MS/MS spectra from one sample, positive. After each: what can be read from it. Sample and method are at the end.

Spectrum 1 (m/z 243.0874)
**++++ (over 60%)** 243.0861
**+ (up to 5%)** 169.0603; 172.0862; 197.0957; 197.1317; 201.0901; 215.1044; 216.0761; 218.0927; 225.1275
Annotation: Ion formula C12H11N4O2+; adduct and structure open. A better scan would help confirm this. Retention 4.6 min.

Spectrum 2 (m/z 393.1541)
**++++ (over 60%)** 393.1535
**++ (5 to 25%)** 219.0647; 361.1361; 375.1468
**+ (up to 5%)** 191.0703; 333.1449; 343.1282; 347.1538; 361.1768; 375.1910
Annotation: No confident match or formula. Retention 4.6 min.

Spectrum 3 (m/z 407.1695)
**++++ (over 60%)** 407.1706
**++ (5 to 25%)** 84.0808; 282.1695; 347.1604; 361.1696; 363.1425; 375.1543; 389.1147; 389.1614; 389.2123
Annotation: By mass alone: 84.0808 C5H10N+. Possible markers: 84.0808 (lysine or pipecolate immonium). Retention 4.6 min.

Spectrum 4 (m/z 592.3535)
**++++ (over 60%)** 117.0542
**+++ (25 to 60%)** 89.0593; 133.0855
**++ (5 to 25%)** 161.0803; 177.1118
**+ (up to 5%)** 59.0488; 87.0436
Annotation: [M+NH4]+ of C25H50O14, probably COC(=O)COCCOCCOCCOCCOCCOCCOCCOCCOCCOCCOCCO. Retention 4.6 min.
Assigned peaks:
  87.0436 C4H7O2+
  89.0593 C4H9O2+
  117.0542 C5H9O3+
  133.0855 C6H13O3+
  161.0803 C7H13O4+
  177.1118 C8H17O4+
Structure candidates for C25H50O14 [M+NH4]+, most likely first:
  COC(=O)COCCOCCOCCOCCOCCOCCOCCOCCOCCOCCOCCO, p=74%
  not listed, p=26%

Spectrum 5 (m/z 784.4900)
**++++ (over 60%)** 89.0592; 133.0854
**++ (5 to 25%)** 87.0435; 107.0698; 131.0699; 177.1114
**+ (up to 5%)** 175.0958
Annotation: [M+NH4]+ of C34H70O18, probably HO-PEG17-OH, OCCOCCOCCOCCOCCOCCOCCOCCOCCOCCOCCOCCOCCOCCOCCOCCOCCO. Retention 4.7 min.
Assigned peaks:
  87.0435 C4H7O2+
  89.0592 C4H9O2+
  107.0698 C4H11O3+
  131.0699 C6H11O3+
  133.0854 C6H13O3+
  177.1114 C8H17O4+
Structure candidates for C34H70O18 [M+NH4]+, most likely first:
  HO-PEG17-OH, OCCOCCOCCOCCOCCOCCOCCOCCOCCOCCOCCOCCOCCOCCOCCOCCOCCO, p=87%
  not listed, p=13%

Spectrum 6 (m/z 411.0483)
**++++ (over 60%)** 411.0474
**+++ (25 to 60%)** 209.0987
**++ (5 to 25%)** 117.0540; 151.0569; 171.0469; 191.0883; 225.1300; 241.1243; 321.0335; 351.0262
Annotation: Losses from the precursor: C2H4O2 to 351.0262. By mass alone: 117.0540 C5H9O3+. Ranked ion formulas (unconfirmed): C16H20BrN4O2S+ 0.11. Retention 4.7 min.

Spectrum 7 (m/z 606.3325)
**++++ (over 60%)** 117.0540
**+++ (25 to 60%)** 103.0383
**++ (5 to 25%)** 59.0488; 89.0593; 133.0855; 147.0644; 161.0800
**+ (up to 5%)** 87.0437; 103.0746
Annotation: [M+NH4]+ of C25H48O15, probably COC(=O)COCCOCCOCCOCCOCCOCCOCCOCCOCCOCCOCC(=O)O. Retention 4.7 min.
Assigned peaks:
  59.0488 C3H7O+
  87.0437 C4H7O2+
  89.0593 C4H9O2+
  103.0383 C4H7O3+
  103.0746 C5H11O2+
  117.0540 C5H9O3+
  133.0855 C6H13O3+
  147.0644 C6H11O4+
  161.0800 C7H13O4+
Structure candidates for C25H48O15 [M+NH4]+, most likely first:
  COC(=O)COCCOCCOCCOCCOCCOCCOCCOCCOCCOCCOCC(=O)O, p=71%
  not listed, p=29%

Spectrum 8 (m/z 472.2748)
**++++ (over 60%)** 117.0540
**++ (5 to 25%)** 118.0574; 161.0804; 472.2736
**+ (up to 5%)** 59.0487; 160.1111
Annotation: Ion C20H42NO11+, likely [M+NH4]+ of C20H38O11; structure open. Retention 4.7 min.
Assigned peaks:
  117.0540 C5H9O3+
  161.0804 C7H13O4+
  472.2736 C20H42NO11+ (precursor)
Structure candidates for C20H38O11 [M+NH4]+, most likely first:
  CCOC(=O)CCOCCOCCOCCOCCOCCOCCOCC(=O)OC, p=10%
  COC(=O)COCCOCCOCCOCCOCCOCCOCCOCC(C)=O (in silico), p=5%
  COC(=O)CCCOCCOCCOCCOCCOCCOCCOCC(=O)OC (in silico), p=3%
  not listed, p=82%

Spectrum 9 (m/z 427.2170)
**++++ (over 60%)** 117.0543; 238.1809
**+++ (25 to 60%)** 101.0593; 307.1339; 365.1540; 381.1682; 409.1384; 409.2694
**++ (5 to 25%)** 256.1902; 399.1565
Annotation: Tentative composition C18H35O11+. A better scan would help confirm this. Retention 4.7 min.

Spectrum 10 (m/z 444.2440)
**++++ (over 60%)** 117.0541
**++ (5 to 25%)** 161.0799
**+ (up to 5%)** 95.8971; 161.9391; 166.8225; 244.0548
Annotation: Ion C18H38NO11+, likely [M+NH4]+ of C18H34O11; structure open. Class: Carboxylic acids and derivatives. A better scan would help confirm this. Retention 4.8 min.
Assigned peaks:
  117.0541 C5H9O3+
  161.0799 C7H13O4+
Structure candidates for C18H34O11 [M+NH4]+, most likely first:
  COC(=O)COCCOCCOCCOCCOCCOCCOCC(=O)OC, p=28%
  O=C(O)CCOCCOCCOCCOCCOCCOCCOCCC(=O)O, p=13%
  not listed, p=59%

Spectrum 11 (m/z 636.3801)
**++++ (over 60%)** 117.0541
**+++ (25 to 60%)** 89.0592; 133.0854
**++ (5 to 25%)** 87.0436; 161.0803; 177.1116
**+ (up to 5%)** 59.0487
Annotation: [M+NH4]+ of C27H54O15, probably COC(=O)COCCOCCOCCOCCOCCOCCOCCOCCOCCOCCOCCOCCO. Retention 4.8 min.
Assigned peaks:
  87.0436 C4H7O2+
  89.0592 C4H9O2+
  117.0541 C5H9O3+
  133.0854 C6H13O3+
  161.0803 C7H13O4+
  177.1116 C8H17O4+
Structure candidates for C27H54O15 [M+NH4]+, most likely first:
  COC(=O)COCCOCCOCCOCCOCCOCCOCCOCCOCCOCCOCCOCCO, p=74%
  O=C(O)CCOCCOCCOCCOCCOCCOCCOCCOCCOCCOCCOCCOCCO, p=6%
  not listed, p=20%

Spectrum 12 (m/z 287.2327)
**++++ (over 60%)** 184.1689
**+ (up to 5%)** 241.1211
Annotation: Tentative composition C15H31N2O3+. Retention 4.8 min.
Assigned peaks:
  184.1689 C11H22NO+
Structure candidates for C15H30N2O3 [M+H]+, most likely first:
  carboxymethyl-dimethyl-[3-(octanoylamino)propyl]azanium, CCCCCCCC(=O)NCCC[N+](C)(C)CC(=O)[O-], p=49%
  not listed, p=51%

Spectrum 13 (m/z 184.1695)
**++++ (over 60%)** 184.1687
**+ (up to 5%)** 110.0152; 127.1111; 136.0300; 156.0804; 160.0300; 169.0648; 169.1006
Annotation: Tentative composition C11H22NO+. Retention 4.8 min.

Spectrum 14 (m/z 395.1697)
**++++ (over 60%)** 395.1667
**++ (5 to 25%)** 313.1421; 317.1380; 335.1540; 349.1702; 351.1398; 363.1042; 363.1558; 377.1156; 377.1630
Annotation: Ion C20H27O8+, likely [M+H]+ of C20H26O8; structure open. Retention 4.8 min.

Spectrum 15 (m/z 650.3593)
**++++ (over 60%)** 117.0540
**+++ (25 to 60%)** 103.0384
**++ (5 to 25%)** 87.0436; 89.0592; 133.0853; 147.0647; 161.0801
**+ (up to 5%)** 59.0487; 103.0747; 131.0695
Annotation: [M+NH4]+ of C27H52O16, probably COC(=O)COCCOCCOCCOCCOCCOCCOCCOCCOCCOCCOCCOCC(=O)O. Retention 4.9 min.
Assigned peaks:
  59.0487 C3H7O+
  87.0436 C4H7O2+
  89.0592 C4H9O2+
  103.0384 C4H7O3+
  103.0747 C5H11O2+
  117.0540 C5H9O3+
  131.0695 C6H11O3+
  133.0853 C6H13O3+
  147.0647 C6H11O4+
  161.0801 C7H13O4+
Structure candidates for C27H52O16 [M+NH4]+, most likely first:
  COC(=O)COCCOCCOCCOCCOCCOCCOCCOCCOCCOCCOCCOCC(=O)O, p=71%
  not listed, p=29%

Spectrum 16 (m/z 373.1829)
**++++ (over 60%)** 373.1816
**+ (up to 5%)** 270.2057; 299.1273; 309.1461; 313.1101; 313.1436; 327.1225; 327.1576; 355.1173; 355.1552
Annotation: Probably not a sample metabolite as such: calcium adduct ion, CaC16H33N2O3S+. Retention 4.9 min.

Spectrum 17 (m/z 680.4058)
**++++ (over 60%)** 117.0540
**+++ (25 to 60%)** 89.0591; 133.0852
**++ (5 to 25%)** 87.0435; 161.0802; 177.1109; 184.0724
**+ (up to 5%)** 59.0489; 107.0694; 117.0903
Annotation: Tentatively COC(=O)COCCOCCOCCOCCOCCOCCOCCOCCOCCOCCOCCOCCOCCO (C29H58O16, [M+NH4]+). Class: Carboxylic acids and derivatives. Retention 4.9 min.
Assigned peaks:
  59.0489 C3H7O+
  87.0435 C4H7O2+
  89.0591 C4H9O2+
  107.0694 C4H11O3+
  117.0540 C5H9O3+
  133.0852 C6H13O3+
  161.0802 C7H13O4+
  177.1109 C8H17O4+
Structure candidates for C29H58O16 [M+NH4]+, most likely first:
  COC(=O)COCCOCCOCCOCCOCCOCCOCCOCCOCCOCCOCCOCCOCCO, p=68%
  O=C(O)CCOCCOCCOCCOCCOCCOCCOCCOCCOCCOCCOCCOCCOCCO, p=3%
  not listed, p=29%

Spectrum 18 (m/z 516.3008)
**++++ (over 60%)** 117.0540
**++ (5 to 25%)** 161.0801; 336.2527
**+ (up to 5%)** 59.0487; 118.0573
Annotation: Ion C22H46NO12+, likely [M+NH4]+ of C22H42O12; structure open. Class: Carboxylic acids and derivatives. Retention 4.9 min.
Assigned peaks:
  117.0540 C5H9O3+
  161.0801 C7H13O4+
Structure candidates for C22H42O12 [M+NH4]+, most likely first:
  CCOC(=O)CCOCCOCCOCCOCCOCCOCCOCCOCC(=O)OC, p=46%
  not listed, p=54%

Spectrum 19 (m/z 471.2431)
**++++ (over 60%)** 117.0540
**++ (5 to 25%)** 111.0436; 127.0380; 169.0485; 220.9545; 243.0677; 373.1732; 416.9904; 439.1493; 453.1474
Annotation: Ion C20H39O12+, likely [M+H]+ of C20H38O12; structure open. Retention 4.9 min.
Assigned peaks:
  111.0436 C6H7O2+
  117.0540 C5H9O3+
  127.0380 C6H7O3+
  169.0485 C8H9O4+
Structure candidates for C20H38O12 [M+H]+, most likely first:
  O=C(O)CCOCCOCCOCCOCCOCCOCCOCCOCCC(=O)O, p=20%
  COC(=O)COCCOCCOCCOCCOCCOCCOCCOCC(=O)OC, p=8%
  not listed, p=72%

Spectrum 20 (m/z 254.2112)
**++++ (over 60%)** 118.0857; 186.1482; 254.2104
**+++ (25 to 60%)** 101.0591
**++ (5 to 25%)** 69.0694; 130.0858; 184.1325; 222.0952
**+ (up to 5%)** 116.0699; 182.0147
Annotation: Tentative composition C15H28NO2+. Retention 5.0 min.
Assigned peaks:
  69.0694 C5H9+
  101.0591 C5H9O2+
  116.0699 C5H10NO2+
  118.0857 C5H12NO2+
  130.0858 C6H12NO2+
  184.1325 C10H18NO2+ loss of C5H10
  186.1482 C10H20NO2+ loss of C5H8
  254.2104 C15H28NO2+ (precursor)

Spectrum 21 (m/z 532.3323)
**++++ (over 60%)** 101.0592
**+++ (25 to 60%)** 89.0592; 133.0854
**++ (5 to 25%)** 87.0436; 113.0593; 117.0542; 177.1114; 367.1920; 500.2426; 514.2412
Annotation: Tentatively CCOC(=O)CCOCCOCCOCCOCCOCCOCCOCCOCCOCCO (C23H46O12, [M+NH4]+). Retention 5.0 min.
Assigned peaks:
  87.0436 C4H7O2+
  89.0592 C4H9O2+
  101.0592 C5H9O2+
  113.0593 C6H9O2+
  117.0542 C5H9O3+
  133.0854 C6H13O3+
  177.1114 C8H17O4+
Structure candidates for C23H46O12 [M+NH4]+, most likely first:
  CCOC(=O)CCOCCOCCOCCOCCOCCOCCOCCOCCOCCO, p=61%
  OCCOCCOCCOCCOCCOCCOCCOCCOCCOCCOCC1CO1, p=3%
  not listed, p=36%

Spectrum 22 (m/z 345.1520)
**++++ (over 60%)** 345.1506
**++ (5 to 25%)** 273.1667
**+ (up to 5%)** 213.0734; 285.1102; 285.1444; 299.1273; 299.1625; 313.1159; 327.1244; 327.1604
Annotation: Tentative composition C14H26NaO8+. A better scan would help confirm this. Retention 5.0 min.
Assigned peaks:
  273.1667 C12H26NaO5+ loss of C2O3
  345.1506 C14H26NaO8+ (precursor)

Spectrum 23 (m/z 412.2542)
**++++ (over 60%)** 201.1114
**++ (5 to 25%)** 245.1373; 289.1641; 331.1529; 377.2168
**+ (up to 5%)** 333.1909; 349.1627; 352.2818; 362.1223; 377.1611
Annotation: Tentative composition C18H38NO9+. The call may need more than this one scan. Retention 5.0 min.
Assigned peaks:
  201.1114 C10H17O4+

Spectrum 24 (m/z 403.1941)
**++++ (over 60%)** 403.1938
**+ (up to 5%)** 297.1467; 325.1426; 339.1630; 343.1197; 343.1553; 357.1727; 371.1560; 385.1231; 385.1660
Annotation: Probably not a sample metabolite as such: iron adduct ion, FeC17H37N3O2S+. Retention 5.0 min.

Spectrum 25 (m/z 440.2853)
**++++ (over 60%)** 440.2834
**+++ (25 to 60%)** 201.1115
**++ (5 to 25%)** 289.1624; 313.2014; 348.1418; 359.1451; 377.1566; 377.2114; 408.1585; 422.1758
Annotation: Tentative composition C20H42NO9+. A better scan would help confirm this. Retention 5.1 min.

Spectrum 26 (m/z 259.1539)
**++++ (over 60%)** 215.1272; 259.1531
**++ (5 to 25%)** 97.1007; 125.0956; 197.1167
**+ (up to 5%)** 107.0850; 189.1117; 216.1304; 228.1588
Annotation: Tentatively 1,4,7-trioxacyclohexadecane-8,16-dione, O=C1CCCCCCCC(=O)OCCOCCO1 or a related isomer (C13H22O5, [M+H]+). Retention 5.1 min.
Assigned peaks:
  97.1007 C7H13+
  125.0956 C8H13O+
  197.1167 C11H17O3+ loss of C2H6O2
  215.1272 C11H19O4+ loss of C2H4O
  259.1531 C13H23O5+ (precursor)
Structure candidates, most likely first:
  1,4,7-trioxacyclohexadecane-8,16-dione, O=C1CCCCCCCC(=O)OCCOCCO1 as [M+H]+, p=35%
  9-[2-(2-hydroxyethoxy)ethoxy]-9-oxononanoic acid, O=C(O)CCCCCCCC(=O)OCCOCCO as [M+H-H2O]+, p=5%
  bis(2-hydroxyethyl) nonanedioate, O=C(CCCCCCCC(=O)OCCO)OCCO as [M+H-H2O]+, p=4%
  not listed, p=56%

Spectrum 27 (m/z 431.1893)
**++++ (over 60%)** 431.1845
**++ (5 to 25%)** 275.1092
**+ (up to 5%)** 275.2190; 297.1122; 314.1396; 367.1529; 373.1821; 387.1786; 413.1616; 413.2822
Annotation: No confident match or formula. Retention 5.1 min.

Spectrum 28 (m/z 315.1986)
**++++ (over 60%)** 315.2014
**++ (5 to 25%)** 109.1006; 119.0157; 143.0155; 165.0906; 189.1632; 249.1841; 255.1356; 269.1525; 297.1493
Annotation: By mass alone: 109.1006 C8H13+. Retention 5.2 min.

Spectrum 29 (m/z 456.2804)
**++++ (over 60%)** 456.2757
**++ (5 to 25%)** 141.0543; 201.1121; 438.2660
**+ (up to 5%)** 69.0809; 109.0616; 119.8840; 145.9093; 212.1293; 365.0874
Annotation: Ion formula C20H42NO10+; adduct and structure open. A better scan would help confirm this. Retention 5.2 min.

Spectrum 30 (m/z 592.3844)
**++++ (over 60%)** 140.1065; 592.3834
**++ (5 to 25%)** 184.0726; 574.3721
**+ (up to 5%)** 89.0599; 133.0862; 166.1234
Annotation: Tentative composition C33H54NO8+. A better scan would help confirm this. Retention 5.2 min.
Assigned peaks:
  140.1065 C8H14NO+
  184.0726 C9H12O4+•
  574.3721 C33H52NO7+ loss of H2O
  592.3834 C33H54NO8+ (precursor)

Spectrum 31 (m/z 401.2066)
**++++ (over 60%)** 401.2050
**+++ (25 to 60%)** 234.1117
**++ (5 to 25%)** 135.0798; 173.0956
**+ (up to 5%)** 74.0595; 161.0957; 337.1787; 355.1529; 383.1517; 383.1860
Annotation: Ion C22H29N2O5+, likely [M+H]+ of C22H28N2O5; structure open. A better scan would help confirm this. Retention 5.2 min.
Assigned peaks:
  74.0595 C3H8NO+
  135.0798 C9H11O+
  161.0957 C11H13O+
  173.0956 C12H13O+
  234.1117 C13H16NO3+
  355.1529 C21H23O5+ loss of CH6N2
  401.2050 C22H29N2O5+ (precursor)
Structure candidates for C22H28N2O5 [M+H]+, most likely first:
  CC(Cc1ccc(OCC2CNC(=O)O2)cc1)NCC(O)COc1ccccc1 (in silico), p=16%
  not listed, p=84%

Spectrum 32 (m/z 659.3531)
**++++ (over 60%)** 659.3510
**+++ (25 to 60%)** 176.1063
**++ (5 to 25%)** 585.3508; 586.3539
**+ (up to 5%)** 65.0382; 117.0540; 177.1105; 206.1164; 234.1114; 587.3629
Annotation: Losses from the precursor: C2H2O3 to 585.3508. By mass alone: 117.0540 C5H9O3+. Retention 5.3 min.

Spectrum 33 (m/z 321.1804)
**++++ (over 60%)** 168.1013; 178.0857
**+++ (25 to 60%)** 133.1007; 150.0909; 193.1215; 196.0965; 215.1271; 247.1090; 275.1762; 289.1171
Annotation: Ion formula C17H25N2O4+; adduct and structure open. A better scan would help confirm this. Retention 5.3 min.
Assigned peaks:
  133.1007 C10H13+
  150.0909 C9H12NO+
  168.1013 C9H14NO2+
  178.0857 C10H12NO2+
  193.1215 C12H17O2+
  196.0965 C10H14NO3+
  215.1271 C11H19O4+

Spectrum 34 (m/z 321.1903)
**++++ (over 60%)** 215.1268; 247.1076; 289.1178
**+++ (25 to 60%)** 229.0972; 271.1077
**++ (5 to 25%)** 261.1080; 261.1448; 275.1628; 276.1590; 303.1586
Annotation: Ion formula C15H29O7+; adduct and structure open. Another ion of the same compound would help confirm this. Much of the strong signal is not assigned to this ion. Retention 5.3 min.

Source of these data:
Source given for the study: environmental samples
Acquired on: LTQ Orbitrap Elite
Run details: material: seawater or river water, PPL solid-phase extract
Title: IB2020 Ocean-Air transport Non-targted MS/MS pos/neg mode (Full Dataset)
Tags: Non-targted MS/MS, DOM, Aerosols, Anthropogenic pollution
